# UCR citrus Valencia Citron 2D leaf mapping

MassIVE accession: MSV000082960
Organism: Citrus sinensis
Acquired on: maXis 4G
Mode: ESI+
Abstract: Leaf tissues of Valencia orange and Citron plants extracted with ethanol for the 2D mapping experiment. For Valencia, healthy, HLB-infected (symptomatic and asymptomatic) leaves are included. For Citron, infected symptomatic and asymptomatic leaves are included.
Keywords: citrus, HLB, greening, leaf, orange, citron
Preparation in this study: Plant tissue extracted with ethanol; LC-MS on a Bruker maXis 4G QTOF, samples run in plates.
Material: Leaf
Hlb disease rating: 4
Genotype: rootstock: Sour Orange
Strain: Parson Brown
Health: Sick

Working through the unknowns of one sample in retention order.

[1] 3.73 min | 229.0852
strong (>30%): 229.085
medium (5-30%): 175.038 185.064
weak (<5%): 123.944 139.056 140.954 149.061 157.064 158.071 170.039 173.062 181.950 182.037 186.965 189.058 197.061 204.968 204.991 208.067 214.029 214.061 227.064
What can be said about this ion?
Best ion formula, uncertain: C14H13O3+.

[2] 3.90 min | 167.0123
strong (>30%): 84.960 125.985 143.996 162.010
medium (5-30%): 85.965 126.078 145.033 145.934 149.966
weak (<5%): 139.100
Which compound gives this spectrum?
Probably not a sample metabolite as such: calcium adduct ion, CaC5H7N2O2+. This scan alone may not settle the call.

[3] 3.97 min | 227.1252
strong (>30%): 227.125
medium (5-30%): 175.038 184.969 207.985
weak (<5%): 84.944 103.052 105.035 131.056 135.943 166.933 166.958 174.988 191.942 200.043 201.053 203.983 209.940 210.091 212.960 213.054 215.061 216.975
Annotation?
Best ion formula, uncertain: C10H20NaO4+. This ion alone may not settle the call.

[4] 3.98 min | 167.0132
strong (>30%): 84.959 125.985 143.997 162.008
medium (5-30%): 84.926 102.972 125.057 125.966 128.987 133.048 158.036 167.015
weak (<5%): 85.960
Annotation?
Likely inorganic or metal-containing ion.

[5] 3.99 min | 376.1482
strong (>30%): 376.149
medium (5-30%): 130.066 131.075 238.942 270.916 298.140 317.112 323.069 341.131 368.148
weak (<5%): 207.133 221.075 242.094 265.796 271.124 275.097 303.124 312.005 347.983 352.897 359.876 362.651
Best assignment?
Best ion formula, uncertain: C22H22N3OS+. This scan alone may not settle the call.

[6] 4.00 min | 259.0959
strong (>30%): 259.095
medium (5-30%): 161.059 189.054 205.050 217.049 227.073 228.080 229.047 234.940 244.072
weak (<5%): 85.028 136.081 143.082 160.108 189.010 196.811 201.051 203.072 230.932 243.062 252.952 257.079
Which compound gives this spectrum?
Ion formula C15H15O4+; adduct and structure open.

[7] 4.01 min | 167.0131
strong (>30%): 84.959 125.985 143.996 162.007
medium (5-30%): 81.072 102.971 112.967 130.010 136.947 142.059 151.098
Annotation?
Likely inorganic or metal-containing ion.

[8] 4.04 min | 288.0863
strong (>30%): 273.063 288.086 [C15H14NO5+ (precursor)]
medium (5-30%): 230.045 [C12H8NO4+ (C3H6O lost)] 258.036
weak (<5%): 90.980 132.082 [C9H10N+] 137.039 158.933 179.106 195.121 198.930 220.940 231.136 231.930 235.206 252.906 255.056 258.935 259.045 272.058 274.067 275.081
Which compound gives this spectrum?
Ion C15H14NO5+, likely [M+H]+ of C15H13NO5; structure open. This scan alone may not settle the call.
Candidates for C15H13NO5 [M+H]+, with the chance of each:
- Citrusinine II, COc1c(O)cc(O)c2c(=O)c3cccc(O)c3n(C)c12 0.22
- COc1c(O)cc(OC)c2c(=O)c3cccc(O)c3[nH]c12 (in silico) 0.04
- other 0.74
